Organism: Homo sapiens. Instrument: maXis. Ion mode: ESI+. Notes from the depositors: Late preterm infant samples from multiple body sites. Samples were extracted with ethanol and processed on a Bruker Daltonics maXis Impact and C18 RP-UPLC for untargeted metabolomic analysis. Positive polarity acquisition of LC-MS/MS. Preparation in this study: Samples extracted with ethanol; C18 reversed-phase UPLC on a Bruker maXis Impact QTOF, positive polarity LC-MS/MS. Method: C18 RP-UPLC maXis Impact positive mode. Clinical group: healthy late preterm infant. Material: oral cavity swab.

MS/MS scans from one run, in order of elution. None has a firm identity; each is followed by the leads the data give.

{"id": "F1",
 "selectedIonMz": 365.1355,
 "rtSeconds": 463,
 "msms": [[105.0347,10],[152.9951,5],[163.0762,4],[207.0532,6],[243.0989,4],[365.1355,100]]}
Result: Tentatively Di(propylene glycol) dibenzoate, CC(COCC(C)OC(=O)c1ccccc1)OC(=O)c1ccccc1 or a related isomer (C20H22O5, [M+Na]+). A better scan would help confirm this. Estimated probability 0.56.
Peak assignments: 105.0347: C7H5O+ | 163.0762: C10H11O2+ | 243.0989: C13H16NaO3+ | 365.1355: precursor
Candidates for C20H22O5 [M+Na]+, with the chance of each: Di(propylene glycol) dibenzoate, CC(COCC(C)OC(=O)c1ccccc1)OC(=O)c1ccccc1, p=0.10 | 3-(3-benzoyloxypropoxy)propyl benzoate, O=C(OCCCOCCCOC(=O)c1ccccc1)c1ccccc1, p=0.05 | 2-(2-benzoyloxypropoxy)propyl benzoate, CC(COC(=O)c1ccccc1)OCC(C)OC(=O)c1ccccc1, p=0.04 | [2-(benzoyloxymethyl)-2-(hydroxymethyl)butyl] benzoate, CCC(CO)(COC(=O)c1ccccc1)COC(=O)c1ccccc1, p=0.03 | none of these, p=0.78

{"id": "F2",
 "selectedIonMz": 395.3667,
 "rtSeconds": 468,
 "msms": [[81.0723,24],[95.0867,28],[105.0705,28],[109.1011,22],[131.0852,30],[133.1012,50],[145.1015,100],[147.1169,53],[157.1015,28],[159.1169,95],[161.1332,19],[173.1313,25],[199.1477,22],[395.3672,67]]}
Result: Tentative composition C29H47+. Class: Steroids and steroid derivatives. Estimated probability 0.88.
Peak assignments: 95.0867: C7H11+ | 105.0705: C8H9+ | 109.1011: C8H13+ | 131.0852: C10H11+ | 133.1012: C10H13+ | 145.1015: C11H13+ | 147.1169: C11H15+ | 157.1015: C12H13+ | 159.1169: C12H15+ | 161.1332: C12H17+ | 173.1313: C13H17+ | 199.1477: C15H19+ | 395.3672: precursor
Candidates, with the chance of each: Ikshusterol, CCC(CCC(C)C1CCC2C3C(O)C=C4CC(O)CCC4(C)C3CCC12C)C(C)C as [M+H-2H2O]+, p=0.19 | Stigmast-4-ene-3,6-diol, CCC(CCC(C)C1CCC2C3CC(O)C4=CC(O)CCC4(C)C3CCC12C)C(C)C as [M+H-2H2O]+, p=0.04 | CCC(CCC(C)C1CCC2C3C=CC4=CC=CCC4(C)C3CCC12C)C(C)C as [M+H]+, p=0.04 | none of these, p=0.73

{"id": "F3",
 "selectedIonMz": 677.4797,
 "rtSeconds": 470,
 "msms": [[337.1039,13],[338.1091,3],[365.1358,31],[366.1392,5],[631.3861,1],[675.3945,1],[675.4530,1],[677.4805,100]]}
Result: Tentative composition C34H70NaO11+. Another ion of the same compound would help confirm this.

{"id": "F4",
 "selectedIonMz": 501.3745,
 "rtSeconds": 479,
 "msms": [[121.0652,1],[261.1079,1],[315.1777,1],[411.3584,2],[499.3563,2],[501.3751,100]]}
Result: Tentative composition C26H54NaO7+. Another ion of the same compound would help confirm this.

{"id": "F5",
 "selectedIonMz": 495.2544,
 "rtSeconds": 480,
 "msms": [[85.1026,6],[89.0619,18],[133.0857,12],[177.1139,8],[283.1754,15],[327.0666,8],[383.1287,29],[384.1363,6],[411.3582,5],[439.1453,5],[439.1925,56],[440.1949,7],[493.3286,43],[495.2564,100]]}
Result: Losses from the precursor: C4H8 to 439.1925. Fragments with one fitting formula: 89.0619 C4H9O2+, 85.1026 C6H13+. Commonly read as 89.0619 (polyethylene glycol unit), though other structures fit. No formula scored well. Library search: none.

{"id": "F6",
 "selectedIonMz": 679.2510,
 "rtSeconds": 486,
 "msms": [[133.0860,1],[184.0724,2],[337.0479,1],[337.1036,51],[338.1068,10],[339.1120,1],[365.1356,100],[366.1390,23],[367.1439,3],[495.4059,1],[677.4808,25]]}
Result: Candidate ion formulas, none certain: C40H39O10+ 0.09; C29H43O18+ 0.08. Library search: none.

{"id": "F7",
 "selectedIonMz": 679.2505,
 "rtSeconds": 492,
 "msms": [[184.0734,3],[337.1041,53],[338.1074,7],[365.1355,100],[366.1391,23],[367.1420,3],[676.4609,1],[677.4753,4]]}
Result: Candidate ion formulas, none certain: C29H43O18+ 0.11. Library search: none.

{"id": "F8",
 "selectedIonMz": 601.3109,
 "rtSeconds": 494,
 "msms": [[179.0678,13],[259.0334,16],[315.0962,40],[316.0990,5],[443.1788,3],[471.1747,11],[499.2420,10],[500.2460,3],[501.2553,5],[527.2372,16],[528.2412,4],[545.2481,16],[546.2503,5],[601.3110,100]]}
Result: C28H51NaO10P+; most likely C28H51O10P as [M+Na]+. No structure assigned. Estimated probability 0.85.
Peak assignments: 179.0678: C8H12NaO3+ | 443.1788: C19H33NaO8P+ | 471.1747: C20H33NaO9P+ | 501.2553: C23H43NaO8P+ | 527.2372: C24H41NaO9P+ | 545.2481: C24H43NaO10P+ | 601.3110: precursor

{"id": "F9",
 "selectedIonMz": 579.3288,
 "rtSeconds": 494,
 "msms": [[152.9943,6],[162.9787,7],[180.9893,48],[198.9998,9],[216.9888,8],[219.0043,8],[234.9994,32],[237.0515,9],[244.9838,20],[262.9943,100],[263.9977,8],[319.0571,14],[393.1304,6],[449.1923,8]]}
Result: Tentative composition C28H52O10P+. Estimated probability 0.67.
Peak assignments: 152.9943: C3H6O5P+ | 162.9787: C4H4O5P+ | 180.9893: C4H6O6P+ | 198.9998: C4H8O7P+ | 216.9888: C7H6O6P+ | 219.0043: C7H8O6P+ | 234.9994: C7H8O7P+ | 237.0515: C8H14O6P+ | 244.9838: C8H6O7P+ | 262.9943: C8H8O8P+ | 393.1304: C16H26O9P+ | 449.1923: C20H34O9P+

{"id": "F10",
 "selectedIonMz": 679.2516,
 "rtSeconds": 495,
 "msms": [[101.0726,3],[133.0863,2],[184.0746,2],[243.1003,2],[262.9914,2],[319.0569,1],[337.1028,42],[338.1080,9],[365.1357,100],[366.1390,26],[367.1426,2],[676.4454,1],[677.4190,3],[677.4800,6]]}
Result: Candidate ion formulas, none certain: C29H43O18+ 0.09. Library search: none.

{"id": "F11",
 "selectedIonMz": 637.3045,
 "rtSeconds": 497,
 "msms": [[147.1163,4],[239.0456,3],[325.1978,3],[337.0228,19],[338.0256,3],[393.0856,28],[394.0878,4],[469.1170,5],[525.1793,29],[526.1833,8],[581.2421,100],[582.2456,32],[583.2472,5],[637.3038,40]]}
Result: Tentative composition C33H51O8P2+. Estimated probability 0.58.
Peak assignments: 147.1163: C11H15+ | 393.0856: C15H23O8P2+ | 469.1170: C21H27O8P2+ | 525.1793: C25H35O8P2+ | 581.2421: C29H43O8P2+ | 637.3038: precursor
Candidates for C33H50O8P2 [M+H]+, with the chance of each: CC(C)(C)c1ccc(OP2(=O)OCC3(CO2)COP(=O)(Oc2ccc(C(C)(C)C)cc2C(C)(C)C)OC3)c(C(C)(C)C)c1, p=0.47 | none of these, p=0.53

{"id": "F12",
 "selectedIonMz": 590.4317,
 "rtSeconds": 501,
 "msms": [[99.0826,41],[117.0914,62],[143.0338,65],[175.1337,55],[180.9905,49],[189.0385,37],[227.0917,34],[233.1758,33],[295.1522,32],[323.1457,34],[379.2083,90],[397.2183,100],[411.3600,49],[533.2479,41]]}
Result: Fragments with one fitting formula: 99.0826 C6H11O+. No formula scored well. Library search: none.

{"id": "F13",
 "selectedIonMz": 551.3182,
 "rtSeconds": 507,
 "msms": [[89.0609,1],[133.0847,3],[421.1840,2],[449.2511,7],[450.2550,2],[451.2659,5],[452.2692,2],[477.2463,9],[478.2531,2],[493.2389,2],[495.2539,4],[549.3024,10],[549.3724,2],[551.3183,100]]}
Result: Tentative composition C28H48NaO9+. Another ion of the same compound would help confirm this. Estimated probability 0.69.
Peak assignments: 89.0609: C4H9O2+ | 133.0847: C6H13O3+ | 421.1840: C20H30NaO8+ | 477.2463: C24H38NaO8+ | 493.2389: C24H38NaO9+ | 495.2539: C24H40NaO9+ | 551.3183: precursor

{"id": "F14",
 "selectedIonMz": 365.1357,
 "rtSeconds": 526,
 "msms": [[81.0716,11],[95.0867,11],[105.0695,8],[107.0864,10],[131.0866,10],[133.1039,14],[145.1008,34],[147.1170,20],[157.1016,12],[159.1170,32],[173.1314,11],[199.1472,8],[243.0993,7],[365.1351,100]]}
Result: Fragments with one fitting formula: 95.0867 C7H11+, 81.0716 C6H9+. Candidate ion formulas, none certain: C17H21N2O7+ 0.25. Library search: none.

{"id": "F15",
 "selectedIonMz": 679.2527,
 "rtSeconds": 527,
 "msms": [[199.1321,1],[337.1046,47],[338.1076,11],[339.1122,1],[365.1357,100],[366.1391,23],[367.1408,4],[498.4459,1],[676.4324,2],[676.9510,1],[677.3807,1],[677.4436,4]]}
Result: Candidate ion formulas, none certain: C40H39O10+ 0.19. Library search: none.

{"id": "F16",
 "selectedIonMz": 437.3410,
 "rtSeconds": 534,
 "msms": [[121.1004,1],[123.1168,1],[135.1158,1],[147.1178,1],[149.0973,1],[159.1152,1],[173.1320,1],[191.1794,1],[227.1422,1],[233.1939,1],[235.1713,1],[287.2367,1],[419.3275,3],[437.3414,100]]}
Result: Tentative composition C30H45O2+. Estimated probability 0.70.
Peak assignments: 121.1004: C9H13+ | 123.1168: C9H15+ | 135.1158: C10H15+ | 147.1178: C11H15+ | 149.0973: C10H13O+ | 173.1320: C13H17+ | 191.1794: C14H23+ | 227.1422: C16H19O+ | 235.1713: C15H23O2+ | 287.2367: C20H31O+ | 437.3414: precursor

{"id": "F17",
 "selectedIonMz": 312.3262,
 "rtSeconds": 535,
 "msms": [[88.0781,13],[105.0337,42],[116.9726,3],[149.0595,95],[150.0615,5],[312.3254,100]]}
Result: The ion is C20H42NO+. A better scan would help confirm this.

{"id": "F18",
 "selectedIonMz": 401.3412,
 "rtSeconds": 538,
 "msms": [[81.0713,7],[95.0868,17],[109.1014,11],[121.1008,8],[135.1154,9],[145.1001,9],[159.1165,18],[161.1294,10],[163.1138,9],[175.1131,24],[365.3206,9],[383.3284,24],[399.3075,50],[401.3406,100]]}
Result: The ion is C27H45O2+. A better scan would help confirm this. Estimated probability 0.98.
Peak assignments: 81.0713: C6H9+ | 95.0868: C7H11+ | 109.1014: C8H13+ | 121.1008: C9H13+ | 145.1001: C11H13+ | 159.1165: C12H15+ | 163.1138: C11H15O+ | 175.1131: C12H15O+ | 365.3206: C27H41+ | 383.3284: C27H43O+ | 401.3406: precursor

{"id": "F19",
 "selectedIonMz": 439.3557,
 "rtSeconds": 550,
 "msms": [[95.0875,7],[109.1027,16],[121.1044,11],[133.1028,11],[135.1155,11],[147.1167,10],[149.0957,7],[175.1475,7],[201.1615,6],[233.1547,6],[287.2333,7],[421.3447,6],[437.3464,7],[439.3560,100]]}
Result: The ion is C30H47O2+. A better scan would help confirm this. Estimated probability 0.97.
Peak assignments: 95.0875: C7H11+ | 109.1027: C8H13+ | 133.1028: C10H13+ | 147.1167: C11H15+ | 149.0957: C10H13O+ | 175.1475: C13H19+ | 233.1547: C15H21O2+ | 421.3447: C30H45O+ | 439.3560: precursor

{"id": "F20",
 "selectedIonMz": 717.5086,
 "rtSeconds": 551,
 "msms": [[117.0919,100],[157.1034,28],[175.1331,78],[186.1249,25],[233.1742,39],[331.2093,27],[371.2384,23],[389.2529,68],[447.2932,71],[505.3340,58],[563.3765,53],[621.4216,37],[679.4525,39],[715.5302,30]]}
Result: Candidate ion formulas, none certain: C39H74O9P+ 0.28; C46H69O6+ 0.21. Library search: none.

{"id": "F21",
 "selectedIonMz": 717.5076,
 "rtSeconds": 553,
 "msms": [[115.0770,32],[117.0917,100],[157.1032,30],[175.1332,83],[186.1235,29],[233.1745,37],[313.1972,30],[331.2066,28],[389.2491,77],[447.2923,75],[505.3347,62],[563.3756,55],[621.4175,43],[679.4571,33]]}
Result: Candidate ion formulas, none certain: C41H69N2O8+ 0.08. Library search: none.

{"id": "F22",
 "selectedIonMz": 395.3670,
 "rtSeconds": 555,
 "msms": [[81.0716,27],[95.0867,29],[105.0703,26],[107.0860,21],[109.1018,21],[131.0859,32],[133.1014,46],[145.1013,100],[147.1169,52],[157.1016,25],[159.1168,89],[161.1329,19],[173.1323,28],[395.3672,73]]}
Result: Tentative composition C29H47+. Estimated probability 0.88.
Peak assignments: 81.0716: C6H9+ | 95.0867: C7H11+ | 105.0703: C8H9+ | 107.0860: C8H11+ | 109.1018: C8H13+ | 131.0859: C10H11+ | 133.1014: C10H13+ | 145.1013: C11H13+ | 147.1169: C11H15+ | 157.1016: C12H13+ | 159.1168: C12H15+ | 161.1329: C12H17+ | 173.1323: C13H17+ | 395.3672: precursor
Candidates, with the chance of each: Ikshusterol, CCC(CCC(C)C1CCC2C3C(O)C=C4CC(O)CCC4(C)C3CCC12C)C(C)C as [M+H-2H2O]+, p=0.19 | Stigmast-4-ene-3,6-diol, CCC(CCC(C)C1CCC2C3CC(O)C4=CC(O)CCC4(C)C3CCC12C)C(C)C as [M+H-2H2O]+, p=0.04 | CCC(CCC(C)C1CCC2C3C=CC4=CC=CCC4(C)C3CCC12C)C(C)C as [M+H]+, p=0.04 | none of these, p=0.73

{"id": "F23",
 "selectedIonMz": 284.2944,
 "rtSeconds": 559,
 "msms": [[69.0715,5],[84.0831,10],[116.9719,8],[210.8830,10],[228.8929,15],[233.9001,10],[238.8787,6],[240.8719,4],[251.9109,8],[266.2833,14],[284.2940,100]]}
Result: C18H38NO+; most likely C18H37NO as [M+H]+. No structure assigned.

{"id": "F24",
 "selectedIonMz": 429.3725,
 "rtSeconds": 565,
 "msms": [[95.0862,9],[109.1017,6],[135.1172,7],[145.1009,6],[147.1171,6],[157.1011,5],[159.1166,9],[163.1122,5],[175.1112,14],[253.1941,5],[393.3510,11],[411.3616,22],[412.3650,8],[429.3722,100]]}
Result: Tentatively CCC(CCC(C)C1CCC2C3C(=O)C=C4CC(O)CCC4(C)C3CCC12C)C(C)C or a related isomer (C29H48O2, [M+H]+). Estimated probability 0.51.
Peak assignments: 95.0862: C7H11+ | 109.1017: C8H13+ | 135.1172: C10H15+ | 145.1009: C11H13+ | 147.1171: C11H15+ | 157.1011: C12H13+ | 159.1166: C12H15+ | 163.1122: C11H15O+ | 175.1112: C12H15O+ | 393.3510: C29H45+ | 411.3616: C29H47O+ | 429.3722: precursor
Candidates for C29H48O2 [M+H]+, with the chance of each: CCC(CCC(C)C1CCC2C3C(=O)C=C4CC(O)CCC4(C)C3CCC12C)C(C)C, p=0.24 | 6alpha-hydroxystigmast-4-en-3-one, CCC(CCC(C)C1CCC2C3CC(O)C4=CC(=O)CCC4(C)C3CCC12C)C(C)C, p=0.10 | CCC(CCC(C)C1CCC2C3C(C=O)=C4CC(O)CCC4(C)C3CCC12C)C(C)C, p=0.05 | none of these, p=0.61

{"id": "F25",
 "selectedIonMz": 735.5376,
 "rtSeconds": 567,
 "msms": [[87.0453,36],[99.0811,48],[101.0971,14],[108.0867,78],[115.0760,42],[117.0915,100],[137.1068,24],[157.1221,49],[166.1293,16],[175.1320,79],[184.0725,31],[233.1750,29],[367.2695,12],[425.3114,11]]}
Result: Tentative composition C42H76N2O6P+. A better scan would help confirm this. Estimated probability 0.60.
Peak assignments: 87.0453: C4H7O2+ | 99.0811: C6H11O+ | 101.0971: C6H13O+ | 115.0760: C6H11O2+ | 117.0915: C6H13O2+ | 137.1068: C8H13N2+ | 157.1221: C9H17O2+ | 175.1320: C9H19O3+ | 184.0725: C5H15NO4P+ | 367.2695: C17H40N2O4P+

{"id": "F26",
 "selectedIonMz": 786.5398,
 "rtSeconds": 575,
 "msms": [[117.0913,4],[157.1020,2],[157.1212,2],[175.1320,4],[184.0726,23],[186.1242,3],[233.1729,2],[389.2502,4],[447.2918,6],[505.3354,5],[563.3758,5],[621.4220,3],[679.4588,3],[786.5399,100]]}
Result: Tentative composition C44H78NNaO7P+. Another ion of the same compound would help confirm this. Estimated probability 0.74.
Peak assignments: 117.0913: C6H13O2+ | 157.1020: C12H13+ | 157.1212: C9H17O2+ | 175.1320: C9H19O3+ | 186.1242: C11H17NNa+ | 786.5399: precursor

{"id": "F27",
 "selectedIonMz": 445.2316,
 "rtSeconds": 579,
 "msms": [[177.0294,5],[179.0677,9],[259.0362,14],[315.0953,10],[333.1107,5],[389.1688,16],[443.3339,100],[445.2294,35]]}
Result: Tentative composition C20H39NaO7P+. Some main peaks are unassigned, so the spectrum may be mixed.

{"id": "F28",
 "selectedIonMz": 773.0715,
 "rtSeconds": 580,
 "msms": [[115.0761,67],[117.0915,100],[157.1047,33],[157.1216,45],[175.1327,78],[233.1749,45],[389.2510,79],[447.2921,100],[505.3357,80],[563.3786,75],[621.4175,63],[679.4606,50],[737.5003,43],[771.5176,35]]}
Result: No formula scored well. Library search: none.

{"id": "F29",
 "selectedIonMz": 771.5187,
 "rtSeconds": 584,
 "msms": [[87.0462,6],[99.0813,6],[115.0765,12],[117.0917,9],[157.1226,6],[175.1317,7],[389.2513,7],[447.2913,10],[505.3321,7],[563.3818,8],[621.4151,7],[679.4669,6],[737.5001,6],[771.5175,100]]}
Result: Fragments with one fitting formula: 87.0462 C4H7O2+. No formula scored well. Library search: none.
